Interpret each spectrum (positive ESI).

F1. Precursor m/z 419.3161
149.0222 , 1000 C8H5O3+ | 85.1007 , 184 C6H13+ | 185.8866 , 124 | 127.1461 , 120 | 167.0332 , 86 C8H7O4+ | 291.0779 , 86 | 128.1500 , 71 | 253.1016 , 71 | 403.2076 , 71 | 129.0348 , 60 | 151.0256 , 60 | 279.0070 , 60 | 353.6756 , 53 | 303.1562 , 41
Best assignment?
Ion C26H43O4+, likely [M+H]+ of C26H42O4; structure open. RT 8.3 min.
Ranked candidates for C26H42O4 [M+H]+: Diisononyl phthalate, CC(C)CCCCCCOC(=O)c1ccccc1C(=O)OCCCCCCC(C)C 0.17 | Octyl decyl phthalate, CCCCCCCCCCOC(=O)c1ccccc1C(=O)OCCCCCCCC 0.08 | Dinonyl phthalate, CCCCCCCCCOC(=O)c1ccccc1C(=O)OCCCCCCCCC 0.04 | Bis(3,5,5-trimethylhexyl) phthalate, CC(CCOC(=O)c1ccccc1C(=O)OCCC(C)CC(C)(C)C)CC(C)(C)C 0.03 | something else 0.68

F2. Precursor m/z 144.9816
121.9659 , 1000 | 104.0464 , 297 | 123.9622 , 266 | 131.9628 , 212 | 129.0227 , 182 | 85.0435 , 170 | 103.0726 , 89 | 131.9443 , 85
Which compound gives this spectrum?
Likely inorganic or metal-containing ion. RT 8.5 min.

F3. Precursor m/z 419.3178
149.0218 , 1000 C8H5O3+ | 85.1010 , 565 C6H13+ | 127.1478 , 151 C9H19+ | 417.3644 , 116 | 184.8970 , 111 | 169.0366 , 101 | 187.0833 , 86 | 150.0202 , 56
What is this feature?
[M+H]+ of C26H42O4; a weak lead is Diisononyl phthalate, CC(C)CCCCCCOC(=O)c1ccccc1C(=O)OCCCCCCC(C)C or something close to it. RT 8.3 min.
Ranked candidates for C26H42O4 [M+H]+: Diisononyl phthalate, CC(C)CCCCCCOC(=O)c1ccccc1C(=O)OCCCCCCC(C)C 0.51 | Bis(3,5,5-trimethylhexyl) phthalate, CC(CCOC(=O)c1ccccc1C(=O)OCCC(C)CC(C)(C)C)CC(C)(C)C 0.06 | Dinonyl phthalate, CCCCCCCCCOC(=O)c1ccccc1C(=O)OCCCCCCCCC 0.05 | something else 0.38

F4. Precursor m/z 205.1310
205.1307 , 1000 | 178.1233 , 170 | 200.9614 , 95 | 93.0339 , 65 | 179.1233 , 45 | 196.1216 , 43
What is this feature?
Ion formula C10H18N2NaO+; adduct and structure open. A better scan would help confirm this. RT 2.8 min.

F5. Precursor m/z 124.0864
124.0870 , 1000 C6H10N3+ precursor | 83.0603 , 66 C4H7N2+ (C2H3N lost) | 84.0530 , 56
What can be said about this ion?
Ion formula C6H10N3+; adduct and structure open. A better scan would help confirm this. RT 7.4 min.

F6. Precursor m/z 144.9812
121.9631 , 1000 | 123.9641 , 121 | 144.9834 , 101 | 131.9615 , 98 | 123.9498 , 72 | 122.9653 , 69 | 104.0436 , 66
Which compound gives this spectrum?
Likely inorganic or metal-containing ion. RT 8.4 min.

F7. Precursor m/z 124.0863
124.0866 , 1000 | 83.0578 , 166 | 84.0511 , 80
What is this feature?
Ion formula C6H10N3+; adduct and structure open. A better scan would help confirm this. RT 8.4 min.

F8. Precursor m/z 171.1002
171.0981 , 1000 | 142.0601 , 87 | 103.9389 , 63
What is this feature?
Best ion formula, uncertain: C7H16NaO3+. A better scan would help confirm this. RT 1.6 min.
Ranked candidates for C7H16O3 [M+Na]+: Triethyl orthoformate, CCOC(OCC)OCC 0.18 | 1-ethoxy-2-(2-methoxyethoxy)ethane, CCOCCOCCOC 0.03 | something else 0.79

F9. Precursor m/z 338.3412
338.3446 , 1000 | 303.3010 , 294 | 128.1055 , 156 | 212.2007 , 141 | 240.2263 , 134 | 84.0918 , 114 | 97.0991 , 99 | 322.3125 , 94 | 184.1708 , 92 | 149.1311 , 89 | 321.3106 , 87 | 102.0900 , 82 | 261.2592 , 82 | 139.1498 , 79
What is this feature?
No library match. Formula: undetermined. RT 7.9 min.

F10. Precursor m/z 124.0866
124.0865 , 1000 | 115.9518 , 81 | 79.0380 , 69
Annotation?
Ion formula C6H10N3+; adduct and structure open. A better scan would help confirm this. RT 8.0 min.

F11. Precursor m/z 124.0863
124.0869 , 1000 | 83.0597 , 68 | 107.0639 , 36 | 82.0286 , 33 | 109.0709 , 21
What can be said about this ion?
Ion formula C6H10N3+; adduct and structure open. RT 8.4 min.

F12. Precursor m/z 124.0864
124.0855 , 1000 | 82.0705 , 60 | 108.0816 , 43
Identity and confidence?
Best ion formula, uncertain: C6H10N3+. A better scan would help confirm this. RT 8.3 min.

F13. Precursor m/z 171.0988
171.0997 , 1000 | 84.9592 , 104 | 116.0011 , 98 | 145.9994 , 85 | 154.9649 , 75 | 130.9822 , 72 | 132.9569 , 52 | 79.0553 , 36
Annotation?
Best ion formula, uncertain: C7H16NaO3+. A better scan would help confirm this. RT 1.6 min.

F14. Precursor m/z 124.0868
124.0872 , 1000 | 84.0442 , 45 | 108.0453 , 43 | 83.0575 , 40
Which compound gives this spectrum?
Best ion formula, uncertain: C6H10N3+. RT 8.5 min.

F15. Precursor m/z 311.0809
311.0809 , 1000 C12H15N4O4S+ precursor | 156.0762 , 198 C6H10N3O2+ | 156.0113 , 113 C6H6NO2S+ | 108.0443 , 76 C6H6NO+ | 245.1014 , 47 C12H13N4O2+ (H2O2S lost) | 154.0592 , 30 | 110.0613 , 29 | 157.0817 , 28 | 236.0293 , 28 | 92.0473 , 20 | 157.0477 , 20 C5H7N3O3+• | 155.0694 , 18 C8H11O3+ | 140.0162 , 14 C6H6NOS+ | 94.0667 , 12
Annotation?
Likely Sulfadimethoxine, COc1cc(NS(=O)(=O)c2ccc(N)cc2)nc(OC)n1 (C12H14N4O4S, [M+H]+). RT 2.9 min.
Ranked candidates for C12H14N4O4S [M+H]+: Sulfadimethoxine, COc1cc(NS(=O)(=O)c2ccc(N)cc2)nc(OC)n1 0.76 | sulphamoprine, COc1cc(OC)nc(NS(=O)(=O)c2ccc(N)cc2)n1 0.09 | Sulfadoxine, COc1ncnc(NS(=O)(=O)c2ccc(N)cc2)c1OC 0.05 | something else 0.10

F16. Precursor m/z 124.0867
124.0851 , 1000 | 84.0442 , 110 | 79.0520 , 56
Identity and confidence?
Ion formula C6H10N3+; adduct and structure open. A better scan would help confirm this. RT 8.0 min.

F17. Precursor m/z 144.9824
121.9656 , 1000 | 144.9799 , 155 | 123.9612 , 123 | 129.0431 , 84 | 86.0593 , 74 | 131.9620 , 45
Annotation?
Best ion formula, uncertain: C2H7ClO3P+. A better scan would help confirm this. Some main peaks are unassigned, so the spectrum may be mixed. RT 8.5 min.

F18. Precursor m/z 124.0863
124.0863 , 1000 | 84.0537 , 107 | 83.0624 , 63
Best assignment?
Ion formula C6H10N3+; adduct and structure open. A better scan would help confirm this. RT 8.2 min.

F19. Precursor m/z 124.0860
124.0853 , 1000 C6H10N3+ precursor | 83.0600 , 91 C4H7N2+ (C2H3N lost) | 107.0565 , 60
What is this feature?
Ion formula C6H10N3+; adduct and structure open. A better scan would help confirm this. RT 7.8 min.

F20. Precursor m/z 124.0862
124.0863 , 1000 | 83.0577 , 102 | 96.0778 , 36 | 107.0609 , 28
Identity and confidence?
Best ion formula, uncertain: C6H10N3+. RT 8.4 min.

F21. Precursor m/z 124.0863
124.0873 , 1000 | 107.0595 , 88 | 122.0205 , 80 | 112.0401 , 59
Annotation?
Ion C6H10N3+, likely [M+H]+ of C6H9N3; structure open. RT 8.3 min.

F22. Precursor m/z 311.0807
311.0812 , 1000 C12H15N4O4S+ precursor | 156.0768 , 175 C6H10N3O2+ | 156.0109 , 110 C6H6NO2S+ | 108.0435 , 44 C6H6NO+ | 245.1036 , 33 C12H13N4O2+ (H2O2S lost) | 218.0232 , 30 C6H8N3O4S+ (C6H7N lost) | 92.0485 , 14 C6H6N+ | 173.0582 , 13 | 154.0607 , 12 C6H8N3O2+ | 141.0542 , 10 C7H9O3+ | 157.0794 , 10 | 236.0349 , 9 | 157.0150 , 8 | 155.0671 , 6
What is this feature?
Likely Sulfadimethoxine, COc1cc(NS(=O)(=O)c2ccc(N)cc2)nc(OC)n1 (C12H14N4O4S, [M+H]+). Likely class: Benzene and substituted derivatives. RT 2.9 min.
Ranked candidates for C12H14N4O4S [M+H]+: Sulfadimethoxine, COc1cc(NS(=O)(=O)c2ccc(N)cc2)nc(OC)n1 0.79 | sulphamoprine, COc1cc(OC)nc(NS(=O)(=O)c2ccc(N)cc2)n1 0.09 | Sulfadoxine, COc1ncnc(NS(=O)(=O)c2ccc(N)cc2)c1OC 0.05 | something else 0.07

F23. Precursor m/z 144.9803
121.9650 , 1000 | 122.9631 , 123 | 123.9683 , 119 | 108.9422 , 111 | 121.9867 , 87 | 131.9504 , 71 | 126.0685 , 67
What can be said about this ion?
Best ion formula, uncertain: C2H7ClO3P+. A better scan would help confirm this. Some main peaks are unassigned, so the spectrum may be mixed. RT 8.6 min.

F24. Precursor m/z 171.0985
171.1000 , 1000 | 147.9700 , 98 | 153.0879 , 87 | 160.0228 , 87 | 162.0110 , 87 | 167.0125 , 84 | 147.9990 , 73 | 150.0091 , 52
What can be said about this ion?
Best ion formula, uncertain: C7H16NaO3+. A better scan would help confirm this. RT 1.7 min.

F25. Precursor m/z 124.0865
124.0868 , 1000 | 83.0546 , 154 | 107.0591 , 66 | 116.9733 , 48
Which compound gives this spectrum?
Ion formula C6H10N3+; adduct and structure open. A better scan would help confirm this. RT 8.0 min.

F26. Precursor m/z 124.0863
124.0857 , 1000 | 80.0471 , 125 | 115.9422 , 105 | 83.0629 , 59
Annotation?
Ion formula C6H10N3+; adduct and structure open. A better scan would help confirm this. RT 7.8 min.

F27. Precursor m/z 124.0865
124.0863 , 1000 C6H10N3+ precursor | 84.0563 , 48 C3H6N3+ (C3H4 lost) | 101.9492 , 41
Best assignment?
Ion C6H10N3+, likely [M+H]+ of C6H9N3; structure open. A better scan would help confirm this. RT 7.7 min.
Ranked candidates for C6H9N3 [M+H]+: 3,3'-Iminobispropanenitrile, N#CCCNCCC#N 0.22 | something else 0.78

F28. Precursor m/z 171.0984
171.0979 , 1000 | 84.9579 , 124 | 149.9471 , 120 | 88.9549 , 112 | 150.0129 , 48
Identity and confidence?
Best ion formula, uncertain: C7H16NaO3+. A better scan would help confirm this. RT 1.8 min.

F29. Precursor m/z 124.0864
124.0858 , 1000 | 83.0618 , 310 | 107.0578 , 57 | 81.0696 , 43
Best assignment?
Ion formula C6H10N3+; adduct and structure open. A better scan would help confirm this. RT 8.2 min.

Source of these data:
Instrument: maXis
Sample metadata: run type: blank; method: reverse phase C18, ESI positive, maXis II
Project: twin study
